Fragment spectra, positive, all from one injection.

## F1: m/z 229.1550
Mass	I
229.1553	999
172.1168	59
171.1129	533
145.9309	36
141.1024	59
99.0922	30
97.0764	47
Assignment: Tentative formulas, best first: C11H21N2O3+ 0.68. Top candidate: [M+H]+ of C11H20N2O3. Under C11H21N2O3+: fragment formulas: 171.1129 C8H15N2O2+, 141.1024 C7H13N2O+, 99.0922 C5H11N2+, 97.0764 C5H9N2+. RT = 352 s

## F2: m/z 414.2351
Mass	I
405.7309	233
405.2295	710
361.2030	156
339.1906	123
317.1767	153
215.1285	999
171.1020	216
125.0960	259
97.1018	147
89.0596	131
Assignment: Small ions: 97.1018 C7H13+, 89.0596 C4H9O2+. RT = 693 s

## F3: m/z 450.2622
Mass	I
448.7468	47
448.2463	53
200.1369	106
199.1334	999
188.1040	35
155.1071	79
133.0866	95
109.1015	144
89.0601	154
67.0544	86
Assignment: Small ions: 155.1071 C9H15O2+, 133.0866 C6H13O3+, 109.1015 C8H13+, 89.0601 C4H9O2+, 67.0544 C5H7+. Possible markers: 89.0601 (polyethylene glycol unit). RT = 736 s

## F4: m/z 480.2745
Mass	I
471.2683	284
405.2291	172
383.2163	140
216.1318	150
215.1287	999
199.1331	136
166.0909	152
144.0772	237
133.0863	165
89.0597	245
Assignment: Small ions: 133.0863 C6H13O3+, 89.0597 C4H9O2+. Possible markers: 133.0863 (polyethylene glycol unit), 89.0597 (polyethylene glycol unit). RT = 704 s

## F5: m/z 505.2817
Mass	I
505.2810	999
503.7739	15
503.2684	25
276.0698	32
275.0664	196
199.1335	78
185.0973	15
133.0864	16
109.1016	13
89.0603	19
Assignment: Small ions: 133.0864 C6H13O3+, 109.1016 C8H13+, 89.0603 C4H9O2+. RT = 742 s

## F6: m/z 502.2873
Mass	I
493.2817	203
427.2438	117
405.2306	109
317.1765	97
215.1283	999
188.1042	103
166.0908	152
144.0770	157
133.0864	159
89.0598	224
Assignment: Small ions: 133.0864 C6H13O3+, 89.0598 C4H9O2+. Possible markers: 133.0864 (polyethylene glycol unit), 89.0598 (polyethylene glycol unit). RT = 710 s

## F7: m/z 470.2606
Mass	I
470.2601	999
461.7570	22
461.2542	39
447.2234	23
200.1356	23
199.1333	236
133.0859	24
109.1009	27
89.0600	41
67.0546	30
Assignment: Tentative formulas, best first: C20H40NO11+ 0.59. Under C20H40NO11+: peaks explained: 199.1333 C11H19O3+, 133.0859 C6H13O3+, 109.1009 C8H13+, 89.0600 C4H9O2+, 67.0546 C5H7+. RT = 734 s

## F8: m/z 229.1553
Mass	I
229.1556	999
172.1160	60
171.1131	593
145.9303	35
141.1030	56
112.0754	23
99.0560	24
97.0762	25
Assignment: Tentative formulas, best first: C11H21N2O3+ 0.73. Top candidate: [M+H]+ of C11H20N2O3. Under C11H21N2O3+: fragment formulas: 171.1131 C8H15N2O2+, 141.1030 C7H13N2O+, 99.0560 C4H7N2O+, 97.0762 C5H9N2+. RT = 349 s

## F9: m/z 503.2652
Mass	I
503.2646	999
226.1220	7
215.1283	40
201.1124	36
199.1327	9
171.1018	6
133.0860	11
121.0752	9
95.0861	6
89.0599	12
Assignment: Small ions: 121.0752 C7H9N2+, 95.0861 C7H11+, 89.0599 C4H9O2+. Possible markers: 89.0599 (polyethylene glycol unit). RT = 774 s

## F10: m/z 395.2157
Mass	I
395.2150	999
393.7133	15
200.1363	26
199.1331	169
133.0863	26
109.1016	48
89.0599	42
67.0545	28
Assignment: Small ions: 133.0863 C6H13O3+, 109.1016 C8H13+, 89.0599 C4H9O2+, 67.0545 C5H7+. Possible markers: 133.0863 (polyethylene glycol unit), 89.0599 (polyethylene glycol unit). RT = 722 s

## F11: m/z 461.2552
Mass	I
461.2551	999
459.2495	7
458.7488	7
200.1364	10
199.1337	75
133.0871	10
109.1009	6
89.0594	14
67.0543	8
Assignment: Small ions: 109.1009 C8H13+, 89.0594 C4H9O2+, 67.0543 C5H7+. Possible markers: 89.0594 (polyethylene glycol unit). RT = 734 s

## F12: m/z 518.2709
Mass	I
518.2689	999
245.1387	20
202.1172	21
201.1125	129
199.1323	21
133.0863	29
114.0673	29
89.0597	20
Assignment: Small ions: 133.0863 C6H13O3+, 89.0597 C4H9O2+. Possible markers: 133.0863 (polyethylene glycol unit), 89.0597 (polyethylene glycol unit). RT = 755 s

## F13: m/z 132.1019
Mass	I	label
87.1000	73
86.0964	999	C5H12N+ (CH2O2 lost)
69.0697	103	C5H9+ (CH5NO2 lost)
Assignment: Tentatively Leucine, CC(C)CC(N)C(=O)O or a related isomer (C6H13NO2, [M+H]+). RT = 114 s.
Candidates for C6H13NO2 [M+H]+, with the chance of each: Leucine, CC(C)CC(N)C(=O)O: 0.62 | Isoleucine, CCC(C)C(N)C(=O)O: 0.05 | not listed: 0.33

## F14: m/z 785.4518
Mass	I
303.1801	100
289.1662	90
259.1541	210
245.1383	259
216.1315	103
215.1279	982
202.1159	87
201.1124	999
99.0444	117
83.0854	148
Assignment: Small ions: 99.0444 C5H7O2+, 83.0854 C6H11+. RT = 766 s

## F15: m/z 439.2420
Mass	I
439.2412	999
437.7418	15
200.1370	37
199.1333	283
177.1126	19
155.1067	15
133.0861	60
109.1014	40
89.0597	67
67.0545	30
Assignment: Small ions: 109.1014 C8H13+, 89.0597 C4H9O2+, 67.0545 C5H7+. Possible markers: 89.0597 (polyethylene glycol unit). RT = 733 s

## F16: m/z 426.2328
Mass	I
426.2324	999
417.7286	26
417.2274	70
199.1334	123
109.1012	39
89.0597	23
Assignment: Small ions: 109.1012 C8H13+, 89.0597 C4H9O2+. Possible markers: 89.0597 (polyethylene glycol unit). RT = 725 s

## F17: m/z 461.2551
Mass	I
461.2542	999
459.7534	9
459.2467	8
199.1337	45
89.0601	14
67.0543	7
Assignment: Tentative formulas, best first: C26H37O7+ 0.17. Small ions: 89.0601 C4H9O2+, 67.0543 C5H7+. Possible markers: 89.0601 (polyethylene glycol unit). RT = 732 s

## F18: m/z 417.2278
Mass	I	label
417.2272	999	C24H33O6+ precursor
415.7242	14
199.1325	70	C11H19O3+
155.1067	7	C9H15O2+
133.0865	12
109.1012	9	C8H13+
89.0594	8
67.0545	13	C5H7+
Assignment: Best ion formula, uncertain: C24H33O6+. This scan alone may not settle the call. RT = 724 s

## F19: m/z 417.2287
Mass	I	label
417.2281	999	C24H33O6+ precursor
415.7274	20
200.1360	15
199.1334	135	C11H19O3+
177.1131	8
155.1064	9	C9H15O2+
133.0858	29
109.1018	18	C8H13+
89.0598	39
67.0543	15	C5H7+
Assignment: Best ion formula, uncertain: C24H33O6+. This scan alone may not settle the call. RT = 726 s

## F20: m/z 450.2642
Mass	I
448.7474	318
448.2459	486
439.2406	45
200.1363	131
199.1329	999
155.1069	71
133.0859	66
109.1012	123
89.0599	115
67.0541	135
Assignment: Small ions: 109.1012 C8H13+, 89.0599 C4H9O2+, 67.0541 C5H7+. RT = 733 s

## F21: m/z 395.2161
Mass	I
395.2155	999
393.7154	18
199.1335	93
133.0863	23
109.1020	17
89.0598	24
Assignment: Small ions: 133.0863 C6H13O3+, 109.1020 C8H13+, 89.0598 C4H9O2+. Possible markers: 133.0863 (polyethylene glycol unit), 89.0598 (polyethylene glycol unit). RT = 720 s

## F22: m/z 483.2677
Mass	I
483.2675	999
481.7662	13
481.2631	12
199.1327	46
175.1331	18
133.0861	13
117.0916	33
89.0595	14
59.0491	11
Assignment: Small ions: 117.0916 C6H13O2+, 89.0595 C4H9O2+, 59.0491 C3H7O+. Possible markers: 89.0595 (polyethylene glycol unit). RT = 736 s

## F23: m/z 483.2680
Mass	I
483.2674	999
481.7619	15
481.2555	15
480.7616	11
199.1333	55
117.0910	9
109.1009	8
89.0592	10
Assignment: Small ions: 109.1009 C8H13+, 89.0592 C4H9O2+. Possible markers: 89.0592 (polyethylene glycol unit). RT = 737 s

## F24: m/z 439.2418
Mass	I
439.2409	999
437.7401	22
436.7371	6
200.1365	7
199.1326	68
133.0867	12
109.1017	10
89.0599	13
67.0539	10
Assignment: Small ions: 133.0867 C6H13O3+, 109.1017 C8H13+, 89.0599 C4H9O2+, 67.0539 C5H7+. Possible markers: 133.0867 (polyethylene glycol unit), 89.0599 (polyethylene glycol unit). RT = 729 s

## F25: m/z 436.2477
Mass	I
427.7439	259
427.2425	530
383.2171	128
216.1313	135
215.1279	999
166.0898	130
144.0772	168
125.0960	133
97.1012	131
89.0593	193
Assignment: Small ions: 97.1012 C7H13+, 89.0593 C4H9O2+. Possible markers: 89.0593 (polyethylene glycol unit). RT = 697 s

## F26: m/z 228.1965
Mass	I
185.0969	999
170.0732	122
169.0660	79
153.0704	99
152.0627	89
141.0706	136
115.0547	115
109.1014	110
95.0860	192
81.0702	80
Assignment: Best ion formula, uncertain: C13H26NO2+. Much of the strong signal is not assigned to this ion. RT = 744 s

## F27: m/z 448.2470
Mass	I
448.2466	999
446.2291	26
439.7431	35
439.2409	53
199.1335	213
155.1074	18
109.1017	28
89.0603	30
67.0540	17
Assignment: Tentative formulas, best first: C21H39NO7P+ 0.19. Small ions: 155.1074 C9H15O2+, 109.1017 C8H13+, 89.0603 C4H9O2+, 67.0540 C5H7+. RT = 730 s

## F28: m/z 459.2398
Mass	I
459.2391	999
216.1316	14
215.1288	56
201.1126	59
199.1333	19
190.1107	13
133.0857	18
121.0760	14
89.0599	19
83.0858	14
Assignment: Small ions: 121.0760 C7H9N2+, 89.0599 C4H9O2+, 83.0858 C6H11+. Possible markers: 89.0599 (polyethylene glycol unit). RT = 770 s

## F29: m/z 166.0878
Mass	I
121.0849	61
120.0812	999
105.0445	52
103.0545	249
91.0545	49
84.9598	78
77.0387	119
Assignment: Losses from the precursor: CH2O2 to 120.0812. Small ions: 120.0812 C8H10N+, 103.0545 C8H7+, 77.0387 C6H5+. Possible markers: 120.0812 (phenylalanine immonium). RT = 200 s

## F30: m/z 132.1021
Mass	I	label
87.1001	59
86.0967	999	C5H12N+ (CH2O2 lost)
84.9601	46
84.0443	38
69.0696	113	C5H9+ (CH5NO2 lost)
Assignment: Tentatively Leucine, CC(C)CC(N)C(=O)O or a related isomer (C6H13NO2, [M+H]+). RT = 112 s.
Candidates for C6H13NO2 [M+H]+, with the chance of each: Leucine, CC(C)CC(N)C(=O)O: 0.62 | Isoleucine, CCC(C)C(N)C(=O)O: 0.05 | not listed: 0.33

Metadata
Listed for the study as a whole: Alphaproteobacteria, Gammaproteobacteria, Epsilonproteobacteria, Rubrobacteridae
Instrument: maXis
This injection: extract: acetone extract of biomass; method: C18 reversed phase, positive ESI, maXis QToF; material: bacterial cells
Project: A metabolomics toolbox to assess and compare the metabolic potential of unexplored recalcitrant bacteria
